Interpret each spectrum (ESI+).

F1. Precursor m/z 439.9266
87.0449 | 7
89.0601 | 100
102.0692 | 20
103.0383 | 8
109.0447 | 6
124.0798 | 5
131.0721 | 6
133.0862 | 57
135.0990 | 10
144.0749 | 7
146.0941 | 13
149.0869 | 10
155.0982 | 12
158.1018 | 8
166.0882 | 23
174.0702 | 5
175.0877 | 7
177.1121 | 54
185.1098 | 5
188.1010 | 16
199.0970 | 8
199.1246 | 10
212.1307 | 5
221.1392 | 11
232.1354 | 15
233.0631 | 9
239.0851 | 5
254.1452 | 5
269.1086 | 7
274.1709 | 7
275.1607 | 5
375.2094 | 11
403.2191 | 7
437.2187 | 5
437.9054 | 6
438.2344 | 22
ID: Small ions: 103.0383 C4H7O3+, 89.0601 C4H9O2+, 87.0449 C4H7O2+. Often a marker: 89.0601 (polyethylene glycol unit); isomers are possible. Eluted at 3.7 min.

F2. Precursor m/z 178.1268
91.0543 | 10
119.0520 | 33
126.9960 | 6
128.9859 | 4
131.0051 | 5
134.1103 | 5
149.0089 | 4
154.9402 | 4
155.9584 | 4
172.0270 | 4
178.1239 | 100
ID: Mass differences fit C3H9N to 119.0520. Eluted at 2.1 min.

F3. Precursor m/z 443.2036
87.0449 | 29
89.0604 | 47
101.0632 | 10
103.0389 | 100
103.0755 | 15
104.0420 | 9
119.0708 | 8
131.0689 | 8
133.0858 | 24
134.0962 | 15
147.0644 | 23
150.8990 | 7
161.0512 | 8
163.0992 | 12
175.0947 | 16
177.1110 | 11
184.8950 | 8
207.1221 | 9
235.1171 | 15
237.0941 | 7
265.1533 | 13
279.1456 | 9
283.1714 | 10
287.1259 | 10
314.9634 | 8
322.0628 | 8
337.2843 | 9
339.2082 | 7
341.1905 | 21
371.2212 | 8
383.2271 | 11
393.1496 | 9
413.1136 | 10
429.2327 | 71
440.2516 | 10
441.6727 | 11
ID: Small ions: 134.0962 C9H12N+, 119.0708 C5H11O3+, 103.0755 C5H11O2+, 103.0389 C4H7O3+, 89.0604 C4H9O2+. Often a marker: 89.0604 (polyethylene glycol unit); isomers are possible. Eluted at 2.7 min.

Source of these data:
Sample origin: Homo sapiens
Mass spectrometer: maXis
Study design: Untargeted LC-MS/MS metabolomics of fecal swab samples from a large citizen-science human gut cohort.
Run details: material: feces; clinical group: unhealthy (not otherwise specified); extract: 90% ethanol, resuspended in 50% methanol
Dataset: AmericanGut3K dataset
